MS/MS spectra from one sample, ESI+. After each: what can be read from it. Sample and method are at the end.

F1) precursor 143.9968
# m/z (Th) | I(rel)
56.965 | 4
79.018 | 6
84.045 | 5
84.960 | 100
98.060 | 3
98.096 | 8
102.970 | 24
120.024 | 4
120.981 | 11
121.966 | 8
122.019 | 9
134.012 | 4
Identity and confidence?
Reads as inorganic or metal-containing ion. Retention time: 276 s.

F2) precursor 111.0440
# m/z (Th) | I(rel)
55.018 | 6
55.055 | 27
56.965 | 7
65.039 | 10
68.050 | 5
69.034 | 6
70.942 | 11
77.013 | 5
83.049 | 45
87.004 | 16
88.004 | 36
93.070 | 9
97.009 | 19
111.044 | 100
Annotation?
Likely formula C6H6O2 ([M+H]+, ion C6H7O2+). Retention time: 278 s.

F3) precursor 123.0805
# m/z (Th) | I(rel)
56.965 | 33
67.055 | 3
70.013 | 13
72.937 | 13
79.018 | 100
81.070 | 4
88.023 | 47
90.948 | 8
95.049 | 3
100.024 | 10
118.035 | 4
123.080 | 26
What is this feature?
Likely formula C8H10O ([M+H]+, ion C8H11O+). Retention time: 287 s.

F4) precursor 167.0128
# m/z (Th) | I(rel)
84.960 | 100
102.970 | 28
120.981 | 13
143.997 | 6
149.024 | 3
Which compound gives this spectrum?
Reads as inorganic or metal-containing ion. Retention time: 280 s.

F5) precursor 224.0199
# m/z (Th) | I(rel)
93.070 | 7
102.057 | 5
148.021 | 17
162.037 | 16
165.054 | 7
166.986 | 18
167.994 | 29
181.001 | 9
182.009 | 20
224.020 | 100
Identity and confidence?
Likely 1-(1,3-benzothiazol-2-ylsulfanyl)propan-2-one, CC(=O)CSc1nc2ccccc2s1 (C10H9NOS2, [M+H]+). Class: Benzothiazoles. Retention time: 285 s.
Candidates for C10H9NOS2 [M+H]+, with the chance of each: 0.74 1-(1,3-benzothiazol-2-ylsulfanyl)propan-2-one, CC(=O)CSc1nc2ccccc2s1; 0.26 none of these
Peak assignments: 93.070 C7H9+; 148.021 C8H6NS+ (loss of C2H4OS); 162.037 C9H8NS+ (loss of CH2OS); 166.986 C7H5NS2+•; 167.994 C7H6NS2+ (loss of C3H4O); 181.001 C8H7NS2+•; 182.009 C8H8NS2+ (loss of C2H2O); 224.020 C10H10NOS2+ (precursor)

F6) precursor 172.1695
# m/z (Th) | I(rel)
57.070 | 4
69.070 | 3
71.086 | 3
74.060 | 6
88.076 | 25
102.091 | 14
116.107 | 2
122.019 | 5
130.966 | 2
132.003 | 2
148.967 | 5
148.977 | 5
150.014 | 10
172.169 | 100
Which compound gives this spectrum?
Likely formula C10H21NO ([M+H]+, ion C10H22NO+). A better scan would help confirm this. Retention time: 307 s.
Candidates for C10H21NO [M+H]+, with the chance of each: 0.43 Decanamide, CCCCCCCCCC(N)=O; 0.57 none of these
Peak assignments: 57.070 C4H9+; 69.070 C5H9+; 71.086 C5H11+; 74.060 C3H8NO+ (loss of C7H14); 88.076 C4H10NO+ (loss of C6H12); 102.091 C5H12NO+ (loss of C5H10); 116.107 C6H14NO+ (loss of C4H8); 172.169 C10H22NO+ (precursor)

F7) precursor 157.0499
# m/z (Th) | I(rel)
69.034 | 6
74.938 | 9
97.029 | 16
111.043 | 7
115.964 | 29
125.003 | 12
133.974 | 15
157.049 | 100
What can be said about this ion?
Tentative composition C7H9O4+. Retention time: 302 s.

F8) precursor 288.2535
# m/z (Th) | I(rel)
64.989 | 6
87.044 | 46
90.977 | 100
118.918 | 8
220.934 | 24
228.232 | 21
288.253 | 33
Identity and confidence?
Tentative composition C16H34NO3+. Some main peaks are unassigned, so the spectrum may be mixed. Retention time: 281 s.

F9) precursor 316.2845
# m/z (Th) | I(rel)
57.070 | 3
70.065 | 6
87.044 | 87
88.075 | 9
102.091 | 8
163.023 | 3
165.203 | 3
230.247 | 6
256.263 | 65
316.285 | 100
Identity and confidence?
Tentatively 2-[dodecyl(2-hydroxyethyl)amino]ethyl acetate, CCCCCCCCCCCCN(CCO)CCOC(C)=O or a related isomer (C18H37NO3, [M+H]+). Retention time: 324 s.
Candidates for C18H37NO3 [M+H]+, with the chance of each: 0.35 2-[dodecyl(2-hydroxyethyl)amino]ethyl acetate, CCCCCCCCCCCCN(CCO)CCOC(C)=O; 0.65 none of these
Peak assignments: 70.065 C4H8N+; 87.044 C4H7O2+; 88.075 C4H10NO+; 102.091 C5H12NO+; 230.247 C14H32NO+ (loss of C4H6O2); 256.263 C16H34NO+ (loss of C2H4O2); 316.285 C18H38NO3+ (precursor)

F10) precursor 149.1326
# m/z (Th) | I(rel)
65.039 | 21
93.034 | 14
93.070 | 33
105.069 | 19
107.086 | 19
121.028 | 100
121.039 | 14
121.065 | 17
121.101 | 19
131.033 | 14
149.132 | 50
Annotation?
The ion is C11H17+. Retention time: 290 s.

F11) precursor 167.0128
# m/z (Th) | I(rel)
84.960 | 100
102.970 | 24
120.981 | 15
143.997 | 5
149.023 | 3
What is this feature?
Reads as inorganic or metal-containing ion. Retention time: 303 s.

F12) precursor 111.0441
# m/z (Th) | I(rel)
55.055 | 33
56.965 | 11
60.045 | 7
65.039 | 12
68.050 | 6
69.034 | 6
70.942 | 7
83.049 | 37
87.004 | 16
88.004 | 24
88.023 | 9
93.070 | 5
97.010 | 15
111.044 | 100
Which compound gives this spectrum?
The ion is C6H7O2+. Possibly formed in the source. Retention time: 301 s.

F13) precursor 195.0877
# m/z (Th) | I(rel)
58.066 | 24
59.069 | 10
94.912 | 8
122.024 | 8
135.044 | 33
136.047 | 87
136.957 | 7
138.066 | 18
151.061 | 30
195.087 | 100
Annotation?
Tentative composition C8H11N4O2+. Retention time: 299 s.

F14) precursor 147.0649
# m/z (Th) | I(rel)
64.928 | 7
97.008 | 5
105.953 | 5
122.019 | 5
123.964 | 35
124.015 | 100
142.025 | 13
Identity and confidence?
The ion is C6H11O4+. Some main peaks are unassigned, so the spectrum may be mixed. Retention time: 305 s.

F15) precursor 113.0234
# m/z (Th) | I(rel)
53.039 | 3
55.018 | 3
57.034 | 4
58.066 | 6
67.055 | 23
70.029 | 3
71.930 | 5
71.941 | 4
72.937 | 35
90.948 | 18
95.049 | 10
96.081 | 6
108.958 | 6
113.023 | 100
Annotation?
Tentative composition C5H5O3+. Retention time: 297 s.

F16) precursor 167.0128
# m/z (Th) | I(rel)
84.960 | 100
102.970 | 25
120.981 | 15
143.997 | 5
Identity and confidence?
Reads as inorganic or metal-containing ion. Retention time: 326 s.

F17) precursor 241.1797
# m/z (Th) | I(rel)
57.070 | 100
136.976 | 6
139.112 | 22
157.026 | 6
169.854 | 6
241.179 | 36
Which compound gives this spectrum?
Likely formula C14H24O3 ([M+H]+, ion C14H25O3+). Retention time: 311 s.
Candidates for C14H24O3 [M+H]+, with the chance of each: 0.28 2-(2-oxocyclohexyl)propan-2-yl 2-methylbutanoate, CCC(C)C(=O)OC(C)(C)C1CCCCC1=O; 0.72 none of these
Peak assignments: 57.070 C4H9+; 139.112 C9H15O+; 241.179 C14H25O3+ (precursor)

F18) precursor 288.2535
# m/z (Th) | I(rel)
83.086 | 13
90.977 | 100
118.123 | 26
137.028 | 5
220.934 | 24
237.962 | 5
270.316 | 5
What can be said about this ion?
The ion is C16H34NO3+. A better scan would help confirm this. Some main peaks are unassigned, so the spectrum may be mixed. Retention time: 306 s.

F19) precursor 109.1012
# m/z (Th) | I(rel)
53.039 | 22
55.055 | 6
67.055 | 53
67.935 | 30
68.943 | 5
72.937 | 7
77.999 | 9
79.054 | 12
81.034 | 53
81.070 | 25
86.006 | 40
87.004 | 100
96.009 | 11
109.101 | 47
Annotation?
The ion is C8H13+. Retention time: 289 s.

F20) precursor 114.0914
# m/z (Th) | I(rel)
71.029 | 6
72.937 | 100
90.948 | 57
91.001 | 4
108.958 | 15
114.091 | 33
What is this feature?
Tentative composition C6H12NO+. Some main peaks are unassigned, so the spectrum may be mixed. Retention time: 282 s.

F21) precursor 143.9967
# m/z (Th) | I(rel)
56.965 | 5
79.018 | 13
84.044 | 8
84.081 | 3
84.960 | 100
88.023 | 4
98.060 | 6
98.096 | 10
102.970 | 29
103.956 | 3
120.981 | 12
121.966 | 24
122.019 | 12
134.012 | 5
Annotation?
Reads as inorganic or metal-containing ion. Retention time: 322 s.

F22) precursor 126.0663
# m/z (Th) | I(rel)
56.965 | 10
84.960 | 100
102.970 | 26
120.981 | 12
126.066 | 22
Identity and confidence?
Tentative composition C5H8N3O+. This spectrum alone may not be enough to confirm it. Some main peaks are unassigned, so the spectrum may be mixed. Retention time: 296 s.

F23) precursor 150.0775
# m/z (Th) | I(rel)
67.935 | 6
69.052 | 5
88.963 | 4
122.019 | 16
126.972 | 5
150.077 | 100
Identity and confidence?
Tentative composition C6H8N5+. Retention time: 267 s.

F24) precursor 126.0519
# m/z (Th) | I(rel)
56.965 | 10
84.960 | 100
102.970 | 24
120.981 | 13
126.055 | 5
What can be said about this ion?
Reads as inorganic or metal-containing ion. Retention time: 313 s.

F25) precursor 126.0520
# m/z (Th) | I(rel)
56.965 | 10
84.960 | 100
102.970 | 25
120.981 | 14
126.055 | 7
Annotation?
Reads as inorganic or metal-containing ion. Retention time: 268 s.

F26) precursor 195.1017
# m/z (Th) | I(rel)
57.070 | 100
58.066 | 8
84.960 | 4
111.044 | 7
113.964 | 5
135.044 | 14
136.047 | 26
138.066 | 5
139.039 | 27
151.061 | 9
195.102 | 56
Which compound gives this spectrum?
Tentative composition C11H15O3+. Retention time: 283 s.
Peak assignments: 57.070 C4H9+; 111.044 C6H7O2+ (loss of C5H8O); 135.044 C8H7O2+ (loss of C3H8O); 139.039 C7H7O3+ (loss of C4H8); 195.102 C11H15O3+ (precursor)

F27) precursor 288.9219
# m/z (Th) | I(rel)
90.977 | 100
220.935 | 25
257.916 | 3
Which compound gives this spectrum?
Reads as inorganic or metal-containing ion. Retention time: 325 s.

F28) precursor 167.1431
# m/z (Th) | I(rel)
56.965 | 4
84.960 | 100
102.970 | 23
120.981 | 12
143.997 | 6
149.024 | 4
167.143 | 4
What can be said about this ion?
The ion is C11H19O+. A better scan would help confirm this. Some main peaks are unassigned, so the spectrum may be mixed. Retention time: 288 s.

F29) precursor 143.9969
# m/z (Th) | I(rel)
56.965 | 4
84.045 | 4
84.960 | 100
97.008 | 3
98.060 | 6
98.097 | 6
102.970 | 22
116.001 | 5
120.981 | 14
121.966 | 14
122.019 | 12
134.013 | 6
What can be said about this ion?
Reads as inorganic or metal-containing ion. Retention time: 299 s.

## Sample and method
Acquired on: Q Exactive
Run type: blank
Method: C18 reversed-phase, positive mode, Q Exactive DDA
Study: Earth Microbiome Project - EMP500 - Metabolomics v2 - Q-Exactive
